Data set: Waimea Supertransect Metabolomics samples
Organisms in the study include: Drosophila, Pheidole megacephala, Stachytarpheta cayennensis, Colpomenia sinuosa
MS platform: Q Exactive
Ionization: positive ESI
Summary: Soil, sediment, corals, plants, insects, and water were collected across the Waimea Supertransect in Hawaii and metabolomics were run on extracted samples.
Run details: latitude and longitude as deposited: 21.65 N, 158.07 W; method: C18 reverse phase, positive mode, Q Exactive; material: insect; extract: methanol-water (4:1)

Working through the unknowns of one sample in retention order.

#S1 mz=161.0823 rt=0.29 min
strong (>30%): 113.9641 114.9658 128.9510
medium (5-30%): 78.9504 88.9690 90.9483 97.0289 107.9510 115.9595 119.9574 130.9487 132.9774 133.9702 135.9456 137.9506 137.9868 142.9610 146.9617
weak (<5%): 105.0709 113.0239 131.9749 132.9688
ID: Likely inorganic or metal-containing ion. Estimated probability 0.80.

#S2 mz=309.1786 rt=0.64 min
strong (>30%): 166.0841 [C7H13NNaO2+]
medium (5-30%): 80.9485 152.0713 [C8H10NO2+] 158.1178 [C8H16NO2+] 178.1228 [C11H16NO+] 309.1793 [C14H26N2NaO4+ precursor]
weak (<5%): 84.9603 132.1020 144.1026 146.8317 240.8595 263.9992 295.9899
ID: Ion formula probably C14H26N2NaO4+. Estimated probability 0.66.

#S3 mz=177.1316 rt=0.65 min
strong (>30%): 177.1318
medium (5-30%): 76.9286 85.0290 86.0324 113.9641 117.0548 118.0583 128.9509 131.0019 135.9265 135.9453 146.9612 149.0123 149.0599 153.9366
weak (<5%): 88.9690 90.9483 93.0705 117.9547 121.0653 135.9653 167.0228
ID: Ion formula C8H18NO3+; adduct and structure open. What was isolated is the M+1 isotope of that ion.

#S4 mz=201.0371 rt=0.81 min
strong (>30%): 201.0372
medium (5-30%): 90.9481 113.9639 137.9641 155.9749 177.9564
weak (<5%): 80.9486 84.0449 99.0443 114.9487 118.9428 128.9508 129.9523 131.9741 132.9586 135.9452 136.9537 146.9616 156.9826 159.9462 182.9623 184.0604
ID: Likely inorganic or metal-containing ion. Estimated probability 0.80.

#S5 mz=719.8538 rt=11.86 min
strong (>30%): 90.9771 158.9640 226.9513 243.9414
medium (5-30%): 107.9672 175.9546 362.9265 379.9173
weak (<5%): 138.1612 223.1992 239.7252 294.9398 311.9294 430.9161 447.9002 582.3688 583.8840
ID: Likely salt cluster ion: C9H9NO21Na11+. Estimated probability 0.83.
